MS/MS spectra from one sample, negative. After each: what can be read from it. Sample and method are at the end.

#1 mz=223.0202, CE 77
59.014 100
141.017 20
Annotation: Likely salt cluster ion: C6H9O6Na2-. RT = 9.1 min

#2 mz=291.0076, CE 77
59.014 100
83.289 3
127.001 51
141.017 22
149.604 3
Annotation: The ion is C7H14Cl2N2O4P-. This scan alone may not settle the call. RT = 9.2 min

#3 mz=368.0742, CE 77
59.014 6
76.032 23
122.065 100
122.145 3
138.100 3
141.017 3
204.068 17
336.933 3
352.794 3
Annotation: Candidate ion formulas, none certain: C15H18N3O4S2- (77% of fragment height). RT = 9.2 min

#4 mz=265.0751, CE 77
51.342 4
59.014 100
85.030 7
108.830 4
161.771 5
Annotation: Ion formula probably C10H17O6S-. This scan alone may not settle the call. RT = 9.2 min.
Fragment ions: 59.014 C2H3O2-; 85.030 C4H5O2-

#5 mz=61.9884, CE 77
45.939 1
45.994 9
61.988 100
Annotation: The ion is NO3-. May be an in-source fragment. RT = 9.2 min

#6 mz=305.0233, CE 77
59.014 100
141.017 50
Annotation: Likely salt cluster ion: C8H12O8Na3-. RT = 9.2 min

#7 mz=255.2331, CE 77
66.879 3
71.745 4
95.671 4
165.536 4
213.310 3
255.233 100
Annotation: The ion is C16H31O2-. This scan alone may not settle the call. RT = 9.2 min

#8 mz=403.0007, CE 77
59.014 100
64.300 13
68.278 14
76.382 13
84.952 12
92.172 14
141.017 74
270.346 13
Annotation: Likely salt cluster ion: C8H15O12PNa3-. This scan alone may not settle the call. RT = 9.2 min

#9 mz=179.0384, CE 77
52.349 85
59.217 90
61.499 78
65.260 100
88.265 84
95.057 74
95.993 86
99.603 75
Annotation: Ion formula probably C6H11O4S-. This scan alone may not settle the call. Some main peaks are unassigned, so the spectrum may be mixed. RT = 9.2 min

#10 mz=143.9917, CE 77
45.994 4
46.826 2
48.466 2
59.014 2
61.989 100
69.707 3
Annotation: Likely salt cluster ion: C2H3NO5Na-. RT = 9.2 min

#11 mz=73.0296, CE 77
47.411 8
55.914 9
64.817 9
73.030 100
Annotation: Ion formula probably C3H5O2-. This scan alone may not settle the call. RT = 9.2 min

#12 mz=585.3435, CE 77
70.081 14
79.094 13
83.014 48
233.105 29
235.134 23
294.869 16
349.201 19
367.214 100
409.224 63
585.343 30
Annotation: [M-H]- of C34H50O8; probably Cc1cc(CCC(=O)OCCOCCOCCOC(=O)CCc2cc(C)c(O)c(C(C)(C)C)c2)cc(C(C)(C)C)c1O or a near isomer. Class: Benzene and substituted derivatives. RT = 9.2 min.
Fragment ions: 83.014 C4H3O2-; 235.134 C14H19O3-; 367.214 C20H31O6-; 409.224 C22H33O7-; 585.343 C34H49O8- (precursor)
Candidates for C34H50O8 [M-H]-, with the chance of each: Cc1cc(CCC(=O)OCCOCCOCCOC(=O)CCc2cc(C)c(O)c(C(C)(C)C)c2)cc(C(C)(C)C)c1O (22%); CCCCc1cc(CCC(=O)OCCOCCOCCOC(=O)CCc2cc(C)c(O)c(CCCC)c2)cc(C)c1O (9%); CCC(C)c1cc(CCC(=O)OCCOCCOCCOC(=O)CCc2cc(C)c(O)c(C(C)CC)c2)cc(C)c1O (6%); other (63%)

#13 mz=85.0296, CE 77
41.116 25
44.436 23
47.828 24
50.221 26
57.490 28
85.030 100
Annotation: The ion is C4H5O2-. This scan alone may not settle the call. Some main peaks are unassigned, so the spectrum may be mixed. RT = 9.2 min

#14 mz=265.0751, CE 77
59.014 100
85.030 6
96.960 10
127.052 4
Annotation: Ion formula probably C10H17O6S-. This scan alone may not settle the call. RT = 9.2 min.
Fragment ions: 59.014 C2H3O2-; 85.030 C4H5O2-; 96.960 HO4S-

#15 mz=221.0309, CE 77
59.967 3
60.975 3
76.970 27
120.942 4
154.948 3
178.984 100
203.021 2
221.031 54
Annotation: Reads as inorganic or metal-containing ion. RT = 9.3 min

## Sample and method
Mass spectrometer: Thermo Orbitrap Exploris 240
Sample: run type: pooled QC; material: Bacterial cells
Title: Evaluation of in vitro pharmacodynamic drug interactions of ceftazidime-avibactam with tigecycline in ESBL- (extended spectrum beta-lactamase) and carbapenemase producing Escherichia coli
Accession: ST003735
